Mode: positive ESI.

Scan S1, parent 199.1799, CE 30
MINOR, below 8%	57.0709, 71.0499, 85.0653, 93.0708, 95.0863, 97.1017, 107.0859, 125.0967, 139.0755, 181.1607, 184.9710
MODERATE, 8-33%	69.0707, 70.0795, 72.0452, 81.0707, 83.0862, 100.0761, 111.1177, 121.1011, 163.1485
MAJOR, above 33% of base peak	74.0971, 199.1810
Ion C11H23N2O+, likely [M+H]+ of C11H22N2O; structure open. Class: Organic carbonic acids and derivatives. Confidence 0.90. Retention 22.4 min.
Candidates for C11H22N2O [M+H]+, with the chance of each: 3-cyclohexyl-1,1-diethylurea, CCN(CC)C(=O)NC1CCCCC1 20%; none of these 80%
Fragment ions: 57.0709: C4H9+; 69.0707: C5H9+; 71.0499: C4H7O+; 72.0452: C3H6NO+; 74.0971: C4H12N+; 81.0707: C6H9+; 83.0862: C6H11+; 85.0653: C5H9O+; 93.0708: C7H9+; 95.0863: C7H11+; 97.1017: C7H13+; 100.0761: C5H10NO+ (C6H13N lost); 107.0859: C8H11+ (C3H12N2O lost); 111.1177: C8H15+ (C3H8N2O lost); 121.1011: C9H13+ (C2H10N2O lost); 125.0967: C8H13O+ (C3H10N2 lost); 199.1810: precursor

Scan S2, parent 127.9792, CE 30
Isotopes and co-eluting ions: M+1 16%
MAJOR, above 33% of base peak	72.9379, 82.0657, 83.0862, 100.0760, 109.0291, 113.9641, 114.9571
Likely iron adduct ion: FeC3H6NO+. A better scan would help confirm this. Confidence 0.92. Retention 19.7 min.

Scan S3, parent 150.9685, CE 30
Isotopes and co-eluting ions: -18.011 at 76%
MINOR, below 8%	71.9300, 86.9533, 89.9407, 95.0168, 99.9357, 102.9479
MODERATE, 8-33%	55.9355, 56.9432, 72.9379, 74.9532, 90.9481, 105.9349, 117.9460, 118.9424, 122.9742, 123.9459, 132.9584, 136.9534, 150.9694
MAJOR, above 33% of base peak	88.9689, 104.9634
Likely inorganic or metal-containing ion. Confidence 0.80. Retention 30.0 min.

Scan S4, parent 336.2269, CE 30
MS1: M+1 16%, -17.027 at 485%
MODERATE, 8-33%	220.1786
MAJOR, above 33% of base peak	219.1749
Tentative formulas, best first: C18H30N3O3+ 0.80. Top candidate: [M+H]+ of C18H29N3O3. Retention 16.2 min.

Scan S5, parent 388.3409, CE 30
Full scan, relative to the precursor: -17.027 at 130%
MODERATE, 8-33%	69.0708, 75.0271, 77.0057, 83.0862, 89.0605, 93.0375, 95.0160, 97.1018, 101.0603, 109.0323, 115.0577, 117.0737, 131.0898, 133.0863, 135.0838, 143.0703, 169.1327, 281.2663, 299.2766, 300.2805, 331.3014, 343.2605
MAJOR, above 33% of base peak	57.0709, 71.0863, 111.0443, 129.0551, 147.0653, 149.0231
Tentatively Di(2-ethylhexyl) adipate, CCCCC(CC)COC(=O)CCCCC(=O)OCC(CC)CCCC (C22H42O4, [M+NH4]+). Class: Fatty Acyls. Confidence 0.58. Retention 17.6 min.
Candidates for C22H42O4 [M+NH4]+, with the chance of each: Di(2-ethylhexyl) adipate, CCCCC(CC)COC(=O)CCCCC(=O)OCC(CC)CCCC 58%; Dioctyl adipate, CCCCCCCCOC(=O)CCCCC(=O)OCCCCCCCC 21%; none of these 21%
Fragment ions: 57.0709: C4H9+; 69.0708: C5H9+; 71.0863: C5H11+; 83.0862: C6H11+; 97.1018: C7H13+; 101.0603: C5H9O2+; 111.0443: C6H7O2+; 129.0551: C6H9O3+; 143.0703: C7H11O3+; 147.0653: C6H11O4+

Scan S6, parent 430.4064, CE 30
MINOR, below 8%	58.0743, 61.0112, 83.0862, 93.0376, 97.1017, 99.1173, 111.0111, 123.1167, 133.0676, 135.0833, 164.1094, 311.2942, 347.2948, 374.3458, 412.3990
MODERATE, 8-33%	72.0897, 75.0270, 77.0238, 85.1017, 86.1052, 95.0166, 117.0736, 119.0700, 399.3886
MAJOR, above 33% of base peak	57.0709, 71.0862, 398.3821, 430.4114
Mass differences fit H2O to 412.3990, CH4O to 398.3821, C4H8 to 374.3458. Small ions: 99.1173 C7H15+, 97.1017 C7H13+, 85.1017 C6H13+, 83.0862 C6H11+, 77.0238 C2H5O3+, 71.0862 C5H11+. Retention 17.3 min.

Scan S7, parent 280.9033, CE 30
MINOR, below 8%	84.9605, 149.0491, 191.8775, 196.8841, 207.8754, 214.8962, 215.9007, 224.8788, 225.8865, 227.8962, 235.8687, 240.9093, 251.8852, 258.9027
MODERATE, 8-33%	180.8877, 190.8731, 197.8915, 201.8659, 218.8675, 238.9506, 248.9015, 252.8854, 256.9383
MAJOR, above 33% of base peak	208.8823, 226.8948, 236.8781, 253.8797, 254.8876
Likely inorganic or metal-containing ion. Confidence 0.80. Retention 19.7 min.

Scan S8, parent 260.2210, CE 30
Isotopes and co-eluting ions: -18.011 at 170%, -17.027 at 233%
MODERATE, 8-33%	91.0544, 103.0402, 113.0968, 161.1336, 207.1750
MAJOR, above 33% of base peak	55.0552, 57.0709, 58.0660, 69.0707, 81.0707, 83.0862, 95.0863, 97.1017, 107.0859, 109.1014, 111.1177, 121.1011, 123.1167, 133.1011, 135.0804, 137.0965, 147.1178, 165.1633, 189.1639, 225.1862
Ion formula probably C14H30NO3+. Confidence 0.61. Retention 15.9 min.
Fragment ions: 55.0552: C4H7+; 57.0709: C4H9+; 58.0660: C3H8N+; 69.0707: C5H9+; 81.0707: C6H9+; 83.0862: C6H11+; 91.0544: C7H7+; 95.0863: C7H11+; 97.1017: C7H13+; 103.0402: C4H7O3+; 107.0859: C8H11+; 109.1014: C8H13+; 111.1177: C8H15+; 113.0968: C7H13O+; 121.1011: C9H13+; 123.1167: C9H15+; 133.1011: C10H13+; 135.0804: C9H11O+; 137.0965: C9H13O+; 147.1178: C11H15+; 161.1336: C12H17+ (C2H13NO3 lost); 189.1639: C14H21+ (H9NO3 lost); 207.1750: C14H23O+ (2 H2O + NH3 lost); 225.1862: C14H25O2+ (H2O + NH3 lost)

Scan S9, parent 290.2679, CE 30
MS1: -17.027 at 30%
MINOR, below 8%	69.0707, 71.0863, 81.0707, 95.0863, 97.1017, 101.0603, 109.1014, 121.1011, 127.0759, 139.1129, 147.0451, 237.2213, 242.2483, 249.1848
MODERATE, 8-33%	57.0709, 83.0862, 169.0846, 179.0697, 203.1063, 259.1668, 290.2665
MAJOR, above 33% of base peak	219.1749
Small ions: 83.0862 C6H11+. Retention 16.6 min.

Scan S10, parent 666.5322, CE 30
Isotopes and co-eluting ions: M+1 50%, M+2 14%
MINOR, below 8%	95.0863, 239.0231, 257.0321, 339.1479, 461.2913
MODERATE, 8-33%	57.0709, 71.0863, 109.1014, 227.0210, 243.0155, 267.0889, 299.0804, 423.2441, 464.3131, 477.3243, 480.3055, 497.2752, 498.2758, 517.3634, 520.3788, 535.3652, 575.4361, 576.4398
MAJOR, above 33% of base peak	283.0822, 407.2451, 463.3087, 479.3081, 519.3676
Small ions: 109.1014 C8H13+, 95.0863 C7H11+. Retention 16.9 min.

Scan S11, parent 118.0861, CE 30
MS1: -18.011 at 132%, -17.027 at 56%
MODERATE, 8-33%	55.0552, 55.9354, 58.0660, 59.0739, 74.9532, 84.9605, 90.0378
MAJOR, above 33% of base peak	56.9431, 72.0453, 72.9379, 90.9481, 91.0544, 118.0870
Ion formula probably C5H12NO2+. Some main peaks are unassigned, so the spectrum may be mixed. Retention 24.9 min.

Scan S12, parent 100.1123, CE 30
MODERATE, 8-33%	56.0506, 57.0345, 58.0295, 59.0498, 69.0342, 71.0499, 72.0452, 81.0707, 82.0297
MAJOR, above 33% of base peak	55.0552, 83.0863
Mass differences fit NH3 to 83.0863, C2H7N to 55.0552. Small ions: 83.0863 C6H11+. Retention 27.2 min.

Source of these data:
Organism or sample type: Homo sapiens
Mass spectrometer: Agilent 6545 QTOF
Extract: 80% methanol
Strain: MDA-MB-231
Genotype: control (empty vector)
Material: breast cancer cells
Sample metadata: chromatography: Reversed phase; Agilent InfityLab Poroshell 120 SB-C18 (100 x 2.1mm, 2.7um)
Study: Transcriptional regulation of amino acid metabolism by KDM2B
